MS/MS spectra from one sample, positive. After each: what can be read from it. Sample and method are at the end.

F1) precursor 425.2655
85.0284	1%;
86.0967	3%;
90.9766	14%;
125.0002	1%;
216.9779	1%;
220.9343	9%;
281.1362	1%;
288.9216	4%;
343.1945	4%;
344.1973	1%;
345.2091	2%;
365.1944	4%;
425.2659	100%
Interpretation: By mass alone: 86.0967 C5H12N+, 85.0284 C4H5O2+. RT 439 s.

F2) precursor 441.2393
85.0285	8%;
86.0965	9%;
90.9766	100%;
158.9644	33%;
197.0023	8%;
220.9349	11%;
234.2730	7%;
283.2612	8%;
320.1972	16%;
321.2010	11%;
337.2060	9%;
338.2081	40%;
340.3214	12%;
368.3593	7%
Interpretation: Best ion formula, uncertain: C21H39NaO6P+. A better scan would help confirm this. Much of the strong signal is not assigned to this ion. RT 440 s.

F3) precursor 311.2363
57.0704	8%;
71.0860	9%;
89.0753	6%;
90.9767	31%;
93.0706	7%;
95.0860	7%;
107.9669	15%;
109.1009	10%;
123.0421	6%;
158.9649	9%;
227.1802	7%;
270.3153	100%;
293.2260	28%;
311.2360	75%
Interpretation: Best ion formula, uncertain: C22H31O+. A better scan would help confirm this. Much of the strong signal is not assigned to this ion. RT 440 s.

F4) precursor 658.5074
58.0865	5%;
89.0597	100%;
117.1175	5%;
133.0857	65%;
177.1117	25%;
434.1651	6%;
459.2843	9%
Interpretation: C33H72NO11+; most likely C33H68O11 as [M+NH4]+. No structure assigned. Likely class: Organooxygen compounds. RT 441 s.
Candidates for C33H68O11 [M+NH4]+, with the chance of each: C13-Alcohol-10-ethoxylate, CCCCCCCCCCCCCOCCOCCOCCOCCOCCOCCOCCOCCOCCOCCO, p=0.23; CCCCCCCCCCCC(C)OCCOCCOCCOCCOCCOCCOCCOCCOCCOCCO, p=0.20; CC(C)CCCCCCCCCCOCCOCCOCCOCCOCCOCCOCCOCCOCCOCCO, p=0.05; not listed, p=0.52
Peak formulas, by exact mass: 177.1117 C8H17O4+; 133.0857 C6H13O3+; 89.0597 C4H9O2+

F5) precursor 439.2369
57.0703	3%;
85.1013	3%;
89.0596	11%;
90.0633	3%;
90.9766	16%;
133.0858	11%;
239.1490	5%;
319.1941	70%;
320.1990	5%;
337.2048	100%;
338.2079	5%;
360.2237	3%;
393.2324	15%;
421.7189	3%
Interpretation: Precursor loses CH2O2 to 393.2324. By mass alone: 133.0858 C6H13O3+, 89.0596 C4H9O2+. RT 442 s.

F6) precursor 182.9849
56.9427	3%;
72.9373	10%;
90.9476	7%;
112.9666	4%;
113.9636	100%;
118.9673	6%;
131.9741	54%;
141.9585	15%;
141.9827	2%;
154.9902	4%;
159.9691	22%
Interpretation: Reads as inorganic or metal-containing ion. RT 442 s.

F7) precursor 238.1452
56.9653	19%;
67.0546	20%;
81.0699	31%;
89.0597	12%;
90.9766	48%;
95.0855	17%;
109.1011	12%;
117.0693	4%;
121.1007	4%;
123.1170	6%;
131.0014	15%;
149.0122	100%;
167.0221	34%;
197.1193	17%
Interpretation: By mass alone: 123.1170 C9H15+, 109.1011 C8H13+, 95.0855 C7H11+, 89.0597 C4H9O2+, 81.0699 C6H9+, 67.0546 C5H7+. RT 443 s.

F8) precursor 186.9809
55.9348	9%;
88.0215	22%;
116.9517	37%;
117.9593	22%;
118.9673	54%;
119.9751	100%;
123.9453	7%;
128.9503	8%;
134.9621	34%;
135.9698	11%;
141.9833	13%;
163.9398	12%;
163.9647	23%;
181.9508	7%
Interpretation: Reads as inorganic or metal-containing ion. RT 443 s.
